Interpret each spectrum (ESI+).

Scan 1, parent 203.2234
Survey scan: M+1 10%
**high [above 33% of base peak]** 112.1121 129.1386 [C7H17N2+ (C3H10N2 lost)]
**mid [8-33%]** 203.2232 [C10H27N4+ precursor]
**low [below 8%]** 58.0654 [C3H8N+] 72.0809 [C4H10N+] 84.0809 [C5H10N+]
-> Likely formula C10H26N4 ([M+H]+, ion C10H27N4+). Class: Organonitrogen compounds. Estimated probability 0.99. RT 6.9 min. Energy setting: 30.
Candidates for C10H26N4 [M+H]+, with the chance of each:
30% Spermine, NCCCNCCCCNCCCN
70% other

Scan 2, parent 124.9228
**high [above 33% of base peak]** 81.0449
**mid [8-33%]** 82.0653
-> Formula: undetermined. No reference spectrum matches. RT 6.8 min. Energy setting: 30.

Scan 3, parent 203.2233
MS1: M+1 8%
**high [above 33% of base peak]** 112.1121 129.1387 [C7H17N2+ (C3H10N2 lost)]
**mid [8-33%]** 203.2233 [C10H27N4+ precursor]
**low [below 8%]** 72.0809 [C4H10N+] 84.0809 [C5H10N+]
-> Likely formula C10H26N4 ([M+H]+, ion C10H27N4+). Class: Organonitrogen compounds. Estimated probability 0.99. RT 6.7 min. Energy setting: 30.
Candidates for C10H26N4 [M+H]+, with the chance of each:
30% Spermine, NCCCNCCCCNCCCN
70% other

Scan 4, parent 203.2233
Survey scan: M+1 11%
**high [above 33% of base peak]** 112.1122 129.1387 [C7H17N2+ (C3H10N2 lost)]
**mid [8-33%]** 203.2233 [C10H27N4+ precursor]
**low [below 8%]** 58.0655 [C3H8N+] 72.0809 [C4H10N+] 84.0809 [C5H10N+]
-> Likely formula C10H26N4 ([M+H]+, ion C10H27N4+). Class: Organonitrogen compounds. Estimated probability 0.99. RT 6.8 min. Energy setting: 30.
Candidates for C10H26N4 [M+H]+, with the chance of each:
30% Spermine, NCCCNCCCCNCCCN
70% other

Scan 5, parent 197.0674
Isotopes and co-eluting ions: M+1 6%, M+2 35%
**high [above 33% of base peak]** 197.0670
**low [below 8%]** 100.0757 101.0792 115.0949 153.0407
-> The ion is C6H14NO4S+. The selected precursor is its M+1 isotope peak. RT 6.7 min. Energy setting: 30.

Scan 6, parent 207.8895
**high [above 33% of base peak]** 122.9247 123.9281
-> Reads as inorganic or metal-containing ion. This scan alone may not settle the call. Estimated probability 0.78. RT 6.9 min. Energy setting: 30.

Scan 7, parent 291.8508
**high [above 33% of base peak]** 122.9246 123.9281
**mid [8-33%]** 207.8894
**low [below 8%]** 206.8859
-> Reads as inorganic or metal-containing ion. Estimated probability 0.80. RT 6.8 min. Energy setting: 30.

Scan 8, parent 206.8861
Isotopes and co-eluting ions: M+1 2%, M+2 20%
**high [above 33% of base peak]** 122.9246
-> Reads as inorganic or metal-containing ion. Estimated probability 0.80. RT 6.8 min. Energy setting: 30.

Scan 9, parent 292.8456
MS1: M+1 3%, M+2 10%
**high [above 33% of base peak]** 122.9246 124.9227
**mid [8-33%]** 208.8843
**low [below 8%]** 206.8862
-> Reads as inorganic or metal-containing ion. Estimated probability 0.80. RT 6.9 min. Energy setting: 30.

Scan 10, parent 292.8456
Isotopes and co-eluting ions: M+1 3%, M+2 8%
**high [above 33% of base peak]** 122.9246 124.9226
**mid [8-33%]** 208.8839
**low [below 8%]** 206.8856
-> Reads as inorganic or metal-containing ion. Estimated probability 0.80. RT 6.8 min. Energy setting: 30.

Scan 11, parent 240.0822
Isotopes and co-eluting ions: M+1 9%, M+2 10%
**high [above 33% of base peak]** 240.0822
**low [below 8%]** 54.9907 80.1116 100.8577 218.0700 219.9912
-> The ion is C10H19KNOS+. Another ion of the same compound would help confirm this. RT 6.8 min. Energy setting: 30.

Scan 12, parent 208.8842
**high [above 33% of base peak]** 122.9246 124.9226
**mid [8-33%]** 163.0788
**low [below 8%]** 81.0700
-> Reads as inorganic or metal-containing ion. Estimated probability 0.80. RT 6.8 min. Energy setting: 30.

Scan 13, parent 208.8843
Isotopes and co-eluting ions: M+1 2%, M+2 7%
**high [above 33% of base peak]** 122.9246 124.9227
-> Reads as inorganic or metal-containing ion. This scan alone may not settle the call. Estimated probability 0.78. RT 6.9 min. Energy setting: 30.

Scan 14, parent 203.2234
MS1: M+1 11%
**high [above 33% of base peak]** 112.1122 129.1387 [C7H17N2+ (C3H10N2 lost)]
**mid [8-33%]** 139.1314 203.2233 [C10H27N4+ precursor]
**low [below 8%]** 58.0655 [C3H8N+] 72.0809 [C4H10N+] 84.0810 [C5H10N+] 94.0735
-> Likely formula C10H26N4 ([M+H]+, ion C10H27N4+). Class: Organonitrogen compounds. Estimated probability 0.97. RT 6.6 min. Energy setting: 30.
Candidates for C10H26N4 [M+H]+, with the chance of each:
30% Spermine, NCCCNCCCCNCCCN
70% other

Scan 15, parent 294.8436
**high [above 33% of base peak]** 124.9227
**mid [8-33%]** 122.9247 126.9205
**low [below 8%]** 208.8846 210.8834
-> Reads as inorganic or metal-containing ion. Estimated probability 0.80. RT 6.8 min. Energy setting: 30.

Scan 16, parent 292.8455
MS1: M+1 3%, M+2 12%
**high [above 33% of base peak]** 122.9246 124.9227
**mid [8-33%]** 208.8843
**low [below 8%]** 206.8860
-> Reads as inorganic or metal-containing ion. Estimated probability 0.80. RT 6.8 min. Energy setting: 30.

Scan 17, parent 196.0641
**high [above 33% of base peak]** 196.0641 [C6H14NO4S+ precursor]
**low [below 8%]** 81.0701 [C6H9+] 84.0445 [C4H6NO+] 95.0856 100.0758 [C5H10NO+ (CH4O3S lost)] 114.0917 [C6H12NO+ (H2O3S lost)] 152.0379 [C4H10NO3S+ (C2H4O lost)]
-> [M+H]+ of C6H13NO4S; probably MES, O=S(=O)(O)CCN1CCOCC1 or a near isomer. Estimated probability 0.85. The spectrum may be mixed. RT 6.7 min. Energy setting: 30.
Candidates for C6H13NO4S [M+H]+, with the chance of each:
46% MES, O=S(=O)(O)CCN1CCOCC1
54% other

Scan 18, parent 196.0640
**high [above 33% of base peak]** 196.0642 [C6H14NO4S+ precursor]
**low [below 8%]** 81.0698 [C6H9+] 84.0445 [C4H6NO+] 95.0854 100.0757 [C5H10NO+ (CH4O3S lost)] 114.0915 [C6H12NO+ (H2O3S lost)]
-> [M+H]+ of C6H13NO4S; probably MES, O=S(=O)(O)CCN1CCOCC1 or a near isomer. Estimated probability 0.88. The spectrum may be mixed. RT 6.8 min. Energy setting: 30.
Candidates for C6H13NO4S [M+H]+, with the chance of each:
47% MES, O=S(=O)(O)CCN1CCOCC1
53% other

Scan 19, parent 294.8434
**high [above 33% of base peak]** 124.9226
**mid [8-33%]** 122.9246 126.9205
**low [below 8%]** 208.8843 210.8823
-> Reads as inorganic or metal-containing ion. Estimated probability 0.80. RT 6.9 min. Energy setting: 30.

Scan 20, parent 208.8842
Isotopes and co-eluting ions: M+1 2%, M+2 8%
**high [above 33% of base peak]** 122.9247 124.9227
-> Reads as inorganic or metal-containing ion. Estimated probability 0.80. RT 6.8 min. Energy setting: 30.

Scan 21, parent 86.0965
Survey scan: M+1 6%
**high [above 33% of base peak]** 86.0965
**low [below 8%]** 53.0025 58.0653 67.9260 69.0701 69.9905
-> Likely formula C5H11N ([M+H]+, ion C5H12N+). RT 6.9 min. Energy setting: 30.

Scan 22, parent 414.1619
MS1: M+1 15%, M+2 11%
**high [above 33% of base peak]** 96.0809 [C6H10N+] 136.1123 [C9H14N+] 138.1279 [C9H16N+] 184.1157 [C10H18NS+] 252.1090 [C10H22NO2S2+]
**mid [8-33%]** 61.0111 [C2H5S+] 83.0731 85.0287 [C4H5O2+] 110.0966 [C7H12N+] 134.0965 [C9H12N+] 170.1001 [C9H16NS+] 185.1234 202.1262 [C10H20NOS+]
**low [below 8%]** 149.1178 [C7H17O3+]
-> Likely formula C16H31NO7S2 ([M+H]+, ion C16H32NO7S2+). Class: Organooxygen compounds. Estimated probability 0.76. RT 6.7 min. Energy setting: 30.
Candidates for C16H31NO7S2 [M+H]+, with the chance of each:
15% CS(=O)CCCCCCCCC(=NO)SC1OC(CO)C(O)C(O)C1O
85% other

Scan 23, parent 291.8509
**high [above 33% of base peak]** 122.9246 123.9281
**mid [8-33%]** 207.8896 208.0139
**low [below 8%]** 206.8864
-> Reads as inorganic or metal-containing ion. Estimated probability 0.80. RT 6.9 min. Energy setting: 30.

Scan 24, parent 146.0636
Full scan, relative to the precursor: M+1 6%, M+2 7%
**high [above 33% of base peak]** 55.0546 [C4H7+ (C2H5NOS lost)] 61.0110 [C2H5S+ (C4H7NO lost)] 72.0810 [C4H10N+ (C2H2OS lost)] 82.0651 [C5H8N+ (CH4OS lost)] 87.0264 [C4H7S+ (C2H5NO lost)] 98.0602 [C5H8NO+ (CH4S lost)] 101.0421 [C5H9S+ (CH3NO lost)] 101.0601 146.0623 [C6H12NOS+ precursor]
**mid [8-33%]** 65.0059 [CH5OS+ (C5H7N lost)] 81.0337 [C5H5O+ (CH7NS lost)] 84.0810 [C5H10N+ (CH2OS lost)] 86.0602 [C4H8NO+ (C2H4S lost)] 128.1078
-> [M+H]+ of C6H11NOS; best candidate, uncertain: 5-methylsulfinylpentyl nitrile, C[S+]([O-])CCCCC#N. Class: Sulfoxides. Estimated probability 0.63. RT 6.6 min. Energy setting: 30.
Candidates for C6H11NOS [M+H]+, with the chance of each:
63% 5-methylsulfinylpentyl nitrile, C[S+]([O-])CCCCC#N
37% other

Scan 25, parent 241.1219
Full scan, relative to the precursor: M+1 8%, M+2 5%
**high [above 33% of base peak]** 196.0640 [C6H14NO4S+ (C2H7N lost)]
**low [below 8%]** 95.0128 [C5H3O2+]
-> The ion is C8H21N2O4S+. This scan alone may not settle the call. Estimated probability 0.92. RT 6.7 min. Energy setting: 30.

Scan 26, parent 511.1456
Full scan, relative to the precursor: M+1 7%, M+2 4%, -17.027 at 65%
**high [above 33% of base peak]** 252.1088
**mid [8-33%]** 138.1280 [C9H16N+] 184.1156 [C10H18NS+] 185.1236
**low [below 8%]** 96.0808 [C6H10N+] 110.0967 [C7H12N+] 134.0963 [C9H12N+] 184.0725 273.8981 414.1659 459.4331
-> [M+NH4]+ of C16H31NO10S3; best candidate, uncertain: (Methylsulfinyl)octyl glucosinolate, C[S+]([O-])CCCCCCCCC(=NOS(=O)(=O)O)SC1OC(CO)C(O)C(O)C1O. Class: Organooxygen compounds. Estimated probability 0.64. RT 6.6 min. Energy setting: 30.
Candidates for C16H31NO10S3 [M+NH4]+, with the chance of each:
64% (Methylsulfinyl)octyl glucosinolate, C[S+]([O-])CCCCCCCCC(=NOS(=O)(=O)O)SC1OC(CO)C(O)C(O)C1O
36% other

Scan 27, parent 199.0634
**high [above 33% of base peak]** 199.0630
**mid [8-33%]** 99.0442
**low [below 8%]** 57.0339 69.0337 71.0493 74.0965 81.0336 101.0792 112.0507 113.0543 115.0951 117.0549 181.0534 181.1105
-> Mass differences fit H2O to 181.0534. Fragments with one fitting formula: 112.0507 C4H6N3O+, 81.0336 C5H5O+, 71.0493 C4H7O+, 69.0337 C4H5O+, 57.0339 C3H5O+. Tentative formulas, best first: C8H12N2O2P+ (score 0.09, explains 53%). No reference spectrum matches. The spectrum may be mixed. RT 6.6 min. Energy setting: 30.

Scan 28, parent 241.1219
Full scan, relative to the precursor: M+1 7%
**high [above 33% of base peak]** 196.0640 [C6H14NO4S+ (C2H7N lost)]
**mid [8-33%]** 241.1184
-> The ion is C8H21N2O4S+. This scan alone may not settle the call. Estimated probability 0.92. RT 6.7 min. Energy setting: 30.

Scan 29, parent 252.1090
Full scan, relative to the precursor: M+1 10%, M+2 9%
**high [above 33% of base peak]** 96.0809 [C6H10N+] 138.1279 [C9H16N+]
**mid [8-33%]** 61.0110 [C2H5S+] 83.0731 110.0966 [C7H12N+] 134.0965 [C9H12N+] 136.1124 [C9H14N+] 170.0998 [C9H16NS+ (CH6O2S lost)] 184.1156 [C10H18NS+ (H4O2S lost)] 212.9690
**low [below 8%]** 69.0700 [C5H9+] 82.0651 [C5H8N+] 185.1232 252.1093 [C10H22NO2S2+ precursor]
-> Ion formula probably C10H22NO2S2+. Another ion of the same compound would help confirm this. Estimated probability 0.86. RT 6.6 min. Energy setting: 30.

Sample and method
Organism or sample type: Arabidopsis thaliana
Acquired on: Thermo Q Exactive HF hybrid Orbitrap
Material: plant tissue
Method: HILIC amide, positive mode
Project: Arabidopsis Nit1 knockout metabolomics
